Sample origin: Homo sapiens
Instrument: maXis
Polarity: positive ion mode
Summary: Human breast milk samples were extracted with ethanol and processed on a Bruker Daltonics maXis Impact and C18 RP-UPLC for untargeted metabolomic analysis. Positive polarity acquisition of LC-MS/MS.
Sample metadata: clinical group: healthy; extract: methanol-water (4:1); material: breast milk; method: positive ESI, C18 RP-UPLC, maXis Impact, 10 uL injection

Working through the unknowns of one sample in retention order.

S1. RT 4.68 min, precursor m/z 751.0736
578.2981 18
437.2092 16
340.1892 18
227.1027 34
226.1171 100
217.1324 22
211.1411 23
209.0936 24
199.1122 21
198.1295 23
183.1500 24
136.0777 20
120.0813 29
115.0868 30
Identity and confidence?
Small ions: 120.0813 C8H10N+, 115.0868 C5H11N2O+. Commonly read as 120.0813 (phenylalanine immonium), though other structures fit.

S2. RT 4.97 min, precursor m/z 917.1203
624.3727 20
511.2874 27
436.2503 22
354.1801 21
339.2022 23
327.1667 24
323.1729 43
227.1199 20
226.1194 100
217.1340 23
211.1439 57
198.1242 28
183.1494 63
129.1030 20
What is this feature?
No confident match or formula.

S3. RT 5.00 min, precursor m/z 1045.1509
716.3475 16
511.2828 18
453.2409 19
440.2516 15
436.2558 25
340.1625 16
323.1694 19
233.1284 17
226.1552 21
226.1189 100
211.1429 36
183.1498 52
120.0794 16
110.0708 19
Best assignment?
Small ions: 110.0708 C5H8N3+. Commonly read as 110.0708 (histidine immonium), though other structures fit.

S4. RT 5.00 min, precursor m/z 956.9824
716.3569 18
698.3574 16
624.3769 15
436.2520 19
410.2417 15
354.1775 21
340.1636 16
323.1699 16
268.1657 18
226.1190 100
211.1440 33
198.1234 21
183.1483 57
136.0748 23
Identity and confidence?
Unknown.

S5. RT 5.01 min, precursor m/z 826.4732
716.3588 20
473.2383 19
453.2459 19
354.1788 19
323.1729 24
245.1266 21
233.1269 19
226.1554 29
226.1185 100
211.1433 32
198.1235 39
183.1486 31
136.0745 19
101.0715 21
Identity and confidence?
Small ions: 101.0715 C4H9N2O+.

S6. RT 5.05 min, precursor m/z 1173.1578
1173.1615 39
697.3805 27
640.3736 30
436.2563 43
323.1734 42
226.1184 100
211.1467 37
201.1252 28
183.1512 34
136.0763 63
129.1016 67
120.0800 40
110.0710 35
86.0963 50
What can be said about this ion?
Small ions: 120.0800 C8H10N+, 110.0710 C5H8N3+, 86.0963 C5H12N+. Commonly read as 120.0800 (phenylalanine immonium), 110.0710 (histidine immonium), 86.0963 (leucine or isoleucine immonium), though other structures fit.

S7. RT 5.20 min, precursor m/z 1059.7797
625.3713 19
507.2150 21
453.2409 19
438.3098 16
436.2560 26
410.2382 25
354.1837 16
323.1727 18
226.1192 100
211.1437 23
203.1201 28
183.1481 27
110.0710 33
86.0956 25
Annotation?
Small ions: 110.0710 C5H8N3+, 86.0956 C5H12N+. Commonly read as 110.0710 (histidine immonium), 86.0956 (leucine or isoleucine immonium), though other structures fit.

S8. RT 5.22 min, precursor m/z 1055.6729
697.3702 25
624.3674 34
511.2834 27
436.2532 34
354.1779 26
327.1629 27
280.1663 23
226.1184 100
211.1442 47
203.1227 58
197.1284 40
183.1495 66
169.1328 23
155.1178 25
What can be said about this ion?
Small ions: 155.1178 C8H15N2O+.

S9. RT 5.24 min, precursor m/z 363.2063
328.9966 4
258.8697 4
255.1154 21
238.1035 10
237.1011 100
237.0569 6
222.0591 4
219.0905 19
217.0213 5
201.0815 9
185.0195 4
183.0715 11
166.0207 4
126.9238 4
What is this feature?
Ranked ion formulas (unconfirmed): C23H27N2O2+, score 0.28.

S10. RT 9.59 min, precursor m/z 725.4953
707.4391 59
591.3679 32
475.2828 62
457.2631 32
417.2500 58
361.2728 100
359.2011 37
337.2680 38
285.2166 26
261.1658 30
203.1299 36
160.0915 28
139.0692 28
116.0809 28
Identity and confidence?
Small ions: 116.0809 C4H10N3O+.

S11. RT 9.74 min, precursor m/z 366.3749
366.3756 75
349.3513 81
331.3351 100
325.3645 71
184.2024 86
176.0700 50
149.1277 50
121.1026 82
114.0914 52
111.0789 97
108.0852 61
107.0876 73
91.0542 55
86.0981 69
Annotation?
Ion formula probably C24H48NO+. A better scan would help confirm this.

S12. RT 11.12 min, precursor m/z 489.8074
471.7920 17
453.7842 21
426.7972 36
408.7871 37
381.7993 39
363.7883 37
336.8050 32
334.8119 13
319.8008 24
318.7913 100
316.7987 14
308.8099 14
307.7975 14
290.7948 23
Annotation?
Reads as inorganic or metal-containing ion. (p = 0.80)

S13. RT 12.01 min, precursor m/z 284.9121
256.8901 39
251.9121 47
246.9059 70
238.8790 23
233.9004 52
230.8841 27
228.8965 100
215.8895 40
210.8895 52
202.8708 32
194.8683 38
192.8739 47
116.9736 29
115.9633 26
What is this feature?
Reads as inorganic or metal-containing ion. (p = 0.80)
